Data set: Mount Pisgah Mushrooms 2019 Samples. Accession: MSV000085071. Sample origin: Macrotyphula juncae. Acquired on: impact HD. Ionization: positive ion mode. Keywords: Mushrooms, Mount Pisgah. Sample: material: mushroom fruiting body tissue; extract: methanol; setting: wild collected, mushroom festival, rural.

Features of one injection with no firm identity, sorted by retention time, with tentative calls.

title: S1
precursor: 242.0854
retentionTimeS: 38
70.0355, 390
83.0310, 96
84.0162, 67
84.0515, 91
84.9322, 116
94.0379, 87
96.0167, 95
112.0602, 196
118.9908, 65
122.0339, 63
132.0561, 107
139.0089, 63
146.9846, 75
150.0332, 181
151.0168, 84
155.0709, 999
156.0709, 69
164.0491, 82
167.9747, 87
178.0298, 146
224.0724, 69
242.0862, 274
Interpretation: Low-mass fragments fit 155.0709 C8H11O3+.

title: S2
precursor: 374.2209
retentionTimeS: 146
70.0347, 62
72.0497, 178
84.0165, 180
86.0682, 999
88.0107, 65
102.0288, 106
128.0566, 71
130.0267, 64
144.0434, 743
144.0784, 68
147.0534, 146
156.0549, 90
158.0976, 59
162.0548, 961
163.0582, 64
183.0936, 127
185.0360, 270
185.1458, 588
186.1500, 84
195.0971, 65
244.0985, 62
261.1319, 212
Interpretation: Low-mass fragments fit 156.0549 C9H6N3+.

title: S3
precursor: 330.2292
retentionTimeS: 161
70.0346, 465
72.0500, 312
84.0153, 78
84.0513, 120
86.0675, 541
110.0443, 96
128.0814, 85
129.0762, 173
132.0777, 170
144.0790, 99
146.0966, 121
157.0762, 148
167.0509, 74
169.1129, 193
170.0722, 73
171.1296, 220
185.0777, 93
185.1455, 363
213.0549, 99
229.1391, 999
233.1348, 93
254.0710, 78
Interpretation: Ion formula probably C17H32NO5+. A better scan would help confirm this. Some main peaks are unassigned, so the spectrum may be mixed.

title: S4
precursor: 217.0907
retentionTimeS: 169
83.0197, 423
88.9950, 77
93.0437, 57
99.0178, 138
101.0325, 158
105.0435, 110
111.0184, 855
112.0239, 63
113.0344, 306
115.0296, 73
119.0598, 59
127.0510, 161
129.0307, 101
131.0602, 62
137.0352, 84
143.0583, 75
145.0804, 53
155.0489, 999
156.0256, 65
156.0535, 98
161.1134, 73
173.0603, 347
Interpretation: Low-mass fragments fit 111.0184 C4H3N2O2+.

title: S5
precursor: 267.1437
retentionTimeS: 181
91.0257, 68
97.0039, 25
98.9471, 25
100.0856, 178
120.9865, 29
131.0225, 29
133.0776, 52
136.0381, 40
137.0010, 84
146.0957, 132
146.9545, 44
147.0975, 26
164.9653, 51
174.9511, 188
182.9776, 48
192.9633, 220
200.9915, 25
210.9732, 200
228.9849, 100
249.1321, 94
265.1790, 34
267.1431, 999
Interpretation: Losses from the precursor: H2O to 249.1321.

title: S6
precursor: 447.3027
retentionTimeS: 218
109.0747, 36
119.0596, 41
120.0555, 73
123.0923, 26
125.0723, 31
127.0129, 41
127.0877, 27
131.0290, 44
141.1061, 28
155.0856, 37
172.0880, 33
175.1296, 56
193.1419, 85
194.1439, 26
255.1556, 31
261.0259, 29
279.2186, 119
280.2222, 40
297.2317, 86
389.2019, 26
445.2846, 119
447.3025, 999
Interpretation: Low-mass fragments fit 155.0856 C12H11+, 123.0923 C7H11N2+, 120.0555 C6H6N3+, 119.0596 C7H7N2+.

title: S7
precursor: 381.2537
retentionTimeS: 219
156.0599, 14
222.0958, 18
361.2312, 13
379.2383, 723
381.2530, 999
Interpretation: Ion formula probably C24H33N2O2+.

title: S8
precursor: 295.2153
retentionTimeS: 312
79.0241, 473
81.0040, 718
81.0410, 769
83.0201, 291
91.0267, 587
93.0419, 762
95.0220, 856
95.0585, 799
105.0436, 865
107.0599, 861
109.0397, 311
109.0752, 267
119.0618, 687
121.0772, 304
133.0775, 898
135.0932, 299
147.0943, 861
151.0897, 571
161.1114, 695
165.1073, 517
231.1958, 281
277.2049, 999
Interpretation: Losses from the precursor: H2O to 277.2049. Low-mass fragments fit 109.0752 C6H9N2+, 107.0599 C6H7N2+.

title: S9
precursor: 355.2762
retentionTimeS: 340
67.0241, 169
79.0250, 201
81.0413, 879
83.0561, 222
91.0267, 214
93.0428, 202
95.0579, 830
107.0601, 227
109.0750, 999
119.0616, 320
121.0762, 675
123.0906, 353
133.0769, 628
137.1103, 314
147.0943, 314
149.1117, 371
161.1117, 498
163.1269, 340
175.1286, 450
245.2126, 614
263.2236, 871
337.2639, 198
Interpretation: Losses from the precursor: H2O to 337.2639. Low-mass fragments fit 121.0762 C7H9N2+, 107.0601 C6H7N2+.

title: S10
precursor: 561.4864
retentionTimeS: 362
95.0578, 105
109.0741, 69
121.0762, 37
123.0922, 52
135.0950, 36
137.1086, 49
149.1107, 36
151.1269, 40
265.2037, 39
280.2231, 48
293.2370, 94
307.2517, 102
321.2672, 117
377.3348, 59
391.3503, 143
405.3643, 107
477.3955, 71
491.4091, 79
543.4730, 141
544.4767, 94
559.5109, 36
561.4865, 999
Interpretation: Losses from the precursor: H2O to 543.4730. Low-mass fragments fit 123.0922 C7H11N2+, 121.0762 C7H9N2+.

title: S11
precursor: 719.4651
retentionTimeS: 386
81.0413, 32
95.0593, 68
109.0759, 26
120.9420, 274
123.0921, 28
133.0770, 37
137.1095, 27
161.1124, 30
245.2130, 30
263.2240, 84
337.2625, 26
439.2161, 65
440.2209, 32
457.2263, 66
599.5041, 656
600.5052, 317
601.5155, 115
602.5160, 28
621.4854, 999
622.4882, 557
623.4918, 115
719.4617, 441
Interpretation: A weak lead: PA 36:4, C39H69O8P, [M+Na]+. Confidence 0.51.
Peak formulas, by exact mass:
  719.4617 C39H69NaO8P+ precursor
  621.4854 C39H66NaO4+ loss of H3PO4
  599.5041 C37H68NaO4+ loss of C2HO4P

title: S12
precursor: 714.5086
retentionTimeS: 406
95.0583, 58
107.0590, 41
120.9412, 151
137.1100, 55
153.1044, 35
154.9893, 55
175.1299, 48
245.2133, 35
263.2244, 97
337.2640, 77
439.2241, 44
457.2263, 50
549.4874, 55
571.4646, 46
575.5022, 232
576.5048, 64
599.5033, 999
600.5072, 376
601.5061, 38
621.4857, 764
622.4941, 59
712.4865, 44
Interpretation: Likely the lipid PE 34:3 (C39H72NO8P, [M+H]+). A better scan would help confirm this. Confidence 0.81.
Peak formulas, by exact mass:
  622.4941 C37H69NO4P+ loss of C2H4O4
  621.4857 C34H70O7P+ loss of C5H3NO
  575.5022 C37H67O4+ loss of C2H6NO4P
  549.4874 C35H65O4+ loss of C4H8NO4P
  154.9893 C6H4O3P+

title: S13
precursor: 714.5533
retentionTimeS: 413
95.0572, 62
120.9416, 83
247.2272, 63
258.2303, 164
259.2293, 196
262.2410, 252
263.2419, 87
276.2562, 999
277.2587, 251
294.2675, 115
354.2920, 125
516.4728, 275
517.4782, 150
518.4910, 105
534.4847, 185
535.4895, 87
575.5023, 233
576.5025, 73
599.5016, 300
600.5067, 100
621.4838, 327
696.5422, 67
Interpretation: Ion formula probably C40H76NO9+.

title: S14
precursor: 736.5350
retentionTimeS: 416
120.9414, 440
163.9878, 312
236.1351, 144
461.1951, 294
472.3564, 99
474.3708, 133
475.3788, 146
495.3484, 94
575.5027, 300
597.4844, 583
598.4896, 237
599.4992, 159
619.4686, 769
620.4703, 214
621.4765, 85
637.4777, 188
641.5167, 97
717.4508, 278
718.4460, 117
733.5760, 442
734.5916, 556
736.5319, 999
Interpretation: Ion formula probably C40H75NNaO9+. Another ion of the same compound would help confirm this.

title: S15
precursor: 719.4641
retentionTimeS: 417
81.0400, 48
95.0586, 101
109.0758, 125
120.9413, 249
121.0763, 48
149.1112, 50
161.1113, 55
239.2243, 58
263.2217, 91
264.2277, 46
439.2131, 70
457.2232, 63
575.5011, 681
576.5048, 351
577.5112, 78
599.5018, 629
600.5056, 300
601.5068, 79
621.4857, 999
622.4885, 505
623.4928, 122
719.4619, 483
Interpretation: C39H69NaO8P+; most likely C39H69O8P as [M+Na]+. No structure assigned. Class: Glycerophospholipids. A better scan would help confirm this. Confidence 0.84.
Peak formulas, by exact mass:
  719.4619 C39H69NaO8P+ precursor
  621.4857 C39H66NaO4+ loss of H3PO4
  599.5018 C37H68NaO4+ loss of C2HO4P
  263.2217 C14H31O4+
